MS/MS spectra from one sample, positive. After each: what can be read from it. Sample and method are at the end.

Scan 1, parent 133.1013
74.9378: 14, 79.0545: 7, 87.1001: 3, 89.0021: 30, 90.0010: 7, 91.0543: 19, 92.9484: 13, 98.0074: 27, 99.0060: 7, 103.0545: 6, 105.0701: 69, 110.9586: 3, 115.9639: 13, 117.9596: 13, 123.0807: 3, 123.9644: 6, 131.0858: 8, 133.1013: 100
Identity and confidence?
Ion formula C10H13+; adduct and structure open. Possibly formed in the source. It comes off at 8.7 min.

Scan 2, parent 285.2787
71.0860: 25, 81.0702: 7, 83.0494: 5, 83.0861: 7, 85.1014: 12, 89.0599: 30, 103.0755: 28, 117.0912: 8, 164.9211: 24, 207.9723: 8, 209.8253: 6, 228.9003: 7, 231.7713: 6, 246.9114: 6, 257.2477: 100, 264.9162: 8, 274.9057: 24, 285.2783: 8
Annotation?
[M+H]+ of C18H36O2; probably ethyl hexadecanoate, CCCCCCCCCCCCCCCC(=O)OCC or a near isomer. Confidence 0.71. It comes off at 4.7 min.
Candidates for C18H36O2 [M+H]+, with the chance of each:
- ethyl hexadecanoate, CCCCCCCCCCCCCCCC(=O)OCC (71%)
- not listed (29%)
Peak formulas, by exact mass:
- m/z 71.0860 C5H11+
- m/z 81.0702 C6H9+
- m/z 83.0494 C5H7O+
- m/z 83.0861 C6H11+
- m/z 85.1014 C6H13+
- m/z 103.0755 C5H11O2+
- m/z 117.0912 C6H13O2+
- m/z 257.2477 C16H33O2+ (C2H4 lost)
- m/z 285.2783 C18H37O2+ (precursor)

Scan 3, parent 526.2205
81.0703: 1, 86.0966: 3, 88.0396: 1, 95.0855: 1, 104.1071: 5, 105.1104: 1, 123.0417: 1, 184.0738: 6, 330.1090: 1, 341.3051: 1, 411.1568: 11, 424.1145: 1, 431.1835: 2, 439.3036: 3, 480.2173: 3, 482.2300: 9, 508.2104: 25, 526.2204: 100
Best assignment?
Neutral losses: H2O to 508.2104, CO2 to 482.2300, CH2O2 to 480.2173. By mass alone: 104.1071 C5H14NO+, 86.0966 C5H12N+. Candidate ion formulas, none certain: C30H33NNaO6+ 0.47; C27H37KNO7+ 0.39. It comes off at 12.3 min.

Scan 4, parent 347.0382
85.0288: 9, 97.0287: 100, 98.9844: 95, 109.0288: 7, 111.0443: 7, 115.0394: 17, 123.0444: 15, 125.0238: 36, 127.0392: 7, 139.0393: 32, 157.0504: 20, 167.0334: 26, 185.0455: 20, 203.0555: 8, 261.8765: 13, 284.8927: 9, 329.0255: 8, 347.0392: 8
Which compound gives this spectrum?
Ion formula probably C9H16O12P+. Confidence 0.70. It comes off at 2.5 min.
Peak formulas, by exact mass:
- m/z 85.0288 C4H5O2+
- m/z 97.0287 C5H5O2+
- m/z 98.9844 H4O4P+
- m/z 109.0288 C6H5O2+
- m/z 111.0443 C6H7O2+
- m/z 115.0394 C5H7O3+
- m/z 123.0444 C7H7O2+
- m/z 125.0238 C6H5O3+
- m/z 127.0392 C6H7O3+
- m/z 139.0393 C7H7O3+
- m/z 157.0504 C7H9O4+
- m/z 167.0334 C8H7O4+
- m/z 185.0455 C8H9O5+
- m/z 203.0555 C8H11O6+
- m/z 329.0255 C9H14O11P+ (H2O lost)
- m/z 347.0392 C9H16O12P+ (precursor)

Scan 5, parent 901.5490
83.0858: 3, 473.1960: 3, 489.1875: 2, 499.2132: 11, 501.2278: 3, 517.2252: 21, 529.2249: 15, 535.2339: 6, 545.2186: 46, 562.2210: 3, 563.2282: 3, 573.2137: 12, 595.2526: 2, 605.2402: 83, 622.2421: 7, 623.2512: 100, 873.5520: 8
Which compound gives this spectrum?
Ion formula probably C55H73N4O7+. Confidence 0.64. It comes off at 13.1 min.
Candidates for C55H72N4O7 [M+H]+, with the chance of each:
- C=Cc1c(C)c2cc3nc(c4c5[nH]c(cc6nc(cc1[nH]2)C(C=O)=C6CC)c(C)c5C(=O)C4(O)C(=O)OC)C(CCC(=O)OCC=C(C)CCCC(C)CCCC(C)CCCC(C)C)C3C (43%)
- not listed (57%)
Peak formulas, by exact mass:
- m/z 535.2339 C32H31N4O4+
- m/z 545.2186 C33H29N4O4+
- m/z 573.2137 C34H29N4O5+
- m/z 605.2402 C35H33N4O6+
- m/z 623.2512 C35H35N4O7+
- m/z 873.5520 C54H73N4O6+ (CO lost)

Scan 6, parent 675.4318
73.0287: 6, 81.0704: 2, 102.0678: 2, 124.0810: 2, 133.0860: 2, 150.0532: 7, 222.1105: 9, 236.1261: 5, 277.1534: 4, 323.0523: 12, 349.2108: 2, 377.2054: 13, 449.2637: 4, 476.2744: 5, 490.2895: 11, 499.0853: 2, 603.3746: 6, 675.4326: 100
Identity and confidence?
By mass alone: 81.0704 C6H9+, 73.0287 C3H5O2+. It comes off at 13.5 min.

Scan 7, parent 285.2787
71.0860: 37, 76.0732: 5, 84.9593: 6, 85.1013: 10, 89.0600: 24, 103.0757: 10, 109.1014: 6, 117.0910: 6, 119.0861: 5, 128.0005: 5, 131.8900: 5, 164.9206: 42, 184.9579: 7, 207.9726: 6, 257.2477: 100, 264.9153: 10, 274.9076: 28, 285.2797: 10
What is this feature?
[M+H]+ of C18H36O2; a weak lead is ethyl hexadecanoate, CCCCCCCCCCCCCCCC(=O)OCC or something close to it. Class: Fatty Acyls. Confidence 0.69. It comes off at 4.2 min.
Candidates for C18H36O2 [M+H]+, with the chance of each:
- ethyl hexadecanoate, CCCCCCCCCCCCCCCC(=O)OCC (69%)
- not listed (31%)
Peak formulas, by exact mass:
- m/z 71.0860 C5H11+
- m/z 85.1013 C6H13+
- m/z 103.0757 C5H11O2+
- m/z 109.1014 C8H13+
- m/z 117.0910 C6H13O2+
- m/z 257.2477 C16H33O2+ (C2H4 lost)
- m/z 285.2797 C18H37O2+ (precursor)

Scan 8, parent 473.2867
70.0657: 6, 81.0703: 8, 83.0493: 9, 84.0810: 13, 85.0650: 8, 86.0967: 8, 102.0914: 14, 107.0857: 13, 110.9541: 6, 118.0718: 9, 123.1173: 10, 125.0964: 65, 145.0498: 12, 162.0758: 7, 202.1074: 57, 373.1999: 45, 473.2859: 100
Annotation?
Ion formula probably C23H41N2O8+. This ion alone may not settle the call. Confidence 0.52. It comes off at 8.4 min.
Peak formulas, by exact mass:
- m/z 70.0657 C4H8N+
- m/z 81.0703 C6H9+
- m/z 83.0493 C5H7O+
- m/z 84.0810 C5H10N+
- m/z 85.0650 C5H9O+
- m/z 86.0967 C5H12N+
- m/z 102.0914 C5H12NO+
- m/z 107.0857 C8H11+
- m/z 123.1173 C9H15+
- m/z 125.0964 C8H13O+
- m/z 145.0498 C6H9O4+
- m/z 162.0758 C6H12NO4+
- m/z 202.1074 C9H16NO4+
- m/z 373.1999 C22H29O5+
- m/z 473.2859 C23H41N2O8+ (precursor)

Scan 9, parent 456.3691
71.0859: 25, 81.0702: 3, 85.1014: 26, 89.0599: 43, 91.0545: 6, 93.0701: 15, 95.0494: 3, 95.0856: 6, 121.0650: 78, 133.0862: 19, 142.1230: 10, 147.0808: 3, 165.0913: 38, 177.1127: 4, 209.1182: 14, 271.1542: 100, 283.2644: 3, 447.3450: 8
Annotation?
C26H50NO5+; most likely C26H46O5 as [M+NH4]+. No structure assigned. This scan alone may not settle the call. Confidence 0.83. It comes off at 14.0 min.
Peak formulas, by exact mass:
- m/z 71.0859 C5H11+
- m/z 85.1014 C6H13+
- m/z 91.0545 C7H7+
- m/z 93.0701 C7H9+
- m/z 95.0856 C7H11+
- m/z 121.0650 C8H9O+
- m/z 165.0913 C10H13O2+
- m/z 209.1182 C12H17O3+
- m/z 271.1542 C14H23O5+

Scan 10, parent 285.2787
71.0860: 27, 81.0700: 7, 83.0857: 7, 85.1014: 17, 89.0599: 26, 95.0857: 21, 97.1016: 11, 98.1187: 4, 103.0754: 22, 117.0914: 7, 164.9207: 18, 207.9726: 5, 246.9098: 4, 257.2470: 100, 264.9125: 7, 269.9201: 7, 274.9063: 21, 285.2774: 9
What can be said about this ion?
[M+H]+ of C18H36O2; probably ethyl hexadecanoate, CCCCCCCCCCCCCCCC(=O)OCC or a near isomer. Confidence 0.72. It comes off at 3.2 min.
Candidates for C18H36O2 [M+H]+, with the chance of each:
- ethyl hexadecanoate, CCCCCCCCCCCCCCCC(=O)OCC (72%)
- not listed (28%)
Peak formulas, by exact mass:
- m/z 71.0860 C5H11+
- m/z 81.0700 C6H9+
- m/z 83.0857 C6H11+
- m/z 85.1014 C6H13+
- m/z 95.0857 C7H11+
- m/z 97.1016 C7H13+
- m/z 103.0754 C5H11O2+
- m/z 117.0914 C6H13O2+
- m/z 257.2470 C16H33O2+ (C2H4 lost)
- m/z 285.2774 C18H37O2+ (precursor)

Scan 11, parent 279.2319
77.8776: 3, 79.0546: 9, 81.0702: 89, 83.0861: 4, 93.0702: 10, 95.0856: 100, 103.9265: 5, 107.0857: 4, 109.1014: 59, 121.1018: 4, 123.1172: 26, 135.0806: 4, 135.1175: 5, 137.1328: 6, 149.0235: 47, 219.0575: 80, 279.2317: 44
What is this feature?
Ion formula C18H31O2+; adduct and structure open. Confidence 1.00. It comes off at 1.7 min.
Peak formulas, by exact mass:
- m/z 79.0546 C6H7+
- m/z 81.0702 C6H9+
- m/z 83.0861 C6H11+
- m/z 93.0702 C7H9+
- m/z 95.0856 C7H11+
- m/z 107.0857 C8H11+
- m/z 109.1014 C8H13+
- m/z 121.1018 C9H13+
- m/z 123.1172 C9H15+
- m/z 135.0806 C9H11O+
- m/z 135.1175 C10H15+
- m/z 137.1328 C10H17+
- m/z 279.2317 C18H31O2+ (precursor)

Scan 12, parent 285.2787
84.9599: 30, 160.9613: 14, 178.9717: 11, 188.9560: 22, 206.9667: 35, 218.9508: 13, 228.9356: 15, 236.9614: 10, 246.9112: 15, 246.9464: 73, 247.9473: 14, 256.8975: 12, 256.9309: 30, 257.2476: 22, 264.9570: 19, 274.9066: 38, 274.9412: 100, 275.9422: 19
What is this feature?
Ion formula probably C18H37O2+. Some main peaks are unassigned, so the spectrum may be mixed. It comes off at 0.8 min.

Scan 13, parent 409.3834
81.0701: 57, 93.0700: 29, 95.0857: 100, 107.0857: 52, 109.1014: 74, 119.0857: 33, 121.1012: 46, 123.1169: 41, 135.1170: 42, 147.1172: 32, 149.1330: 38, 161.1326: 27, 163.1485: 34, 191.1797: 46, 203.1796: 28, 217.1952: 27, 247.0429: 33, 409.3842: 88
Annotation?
Ion formula C30H49+; adduct and structure open. This scan alone may not settle the call. Confidence 0.98. It comes off at 11.5 min.
Peak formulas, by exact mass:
- m/z 81.0701 C6H9+
- m/z 93.0700 C7H9+
- m/z 95.0857 C7H11+
- m/z 107.0857 C8H11+
- m/z 109.1014 C8H13+
- m/z 119.0857 C9H11+
- m/z 121.1012 C9H13+
- m/z 123.1169 C9H15+
- m/z 135.1170 C10H15+
- m/z 147.1172 C11H15+
- m/z 149.1330 C11H17+
- m/z 161.1326 C12H17+
- m/z 163.1485 C12H19+
- m/z 191.1797 C14H23+
- m/z 203.1796 C15H23+
- m/z 217.1952 C16H25+
- m/z 409.3842 C30H49+ (precursor)

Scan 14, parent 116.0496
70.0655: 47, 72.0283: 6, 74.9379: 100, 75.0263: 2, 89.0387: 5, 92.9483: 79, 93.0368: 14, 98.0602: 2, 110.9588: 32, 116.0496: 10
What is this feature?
Ion formula probably C8H6N+. This spectrum alone may not be enough to confirm it. Some main peaks are unassigned, so the spectrum may be mixed. It comes off at 9.3 min.

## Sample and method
Organism listed for the study: Solanum lycopersicum
Instrument: Q Exactive
Study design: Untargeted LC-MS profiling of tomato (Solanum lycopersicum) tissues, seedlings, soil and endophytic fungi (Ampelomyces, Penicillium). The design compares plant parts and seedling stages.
Sample: material: soil; extract: methanol-water (1:1); method: Scherzo column, positive ESI, Q Exactive
Dataset: Tomato Endophyte Positive Mode
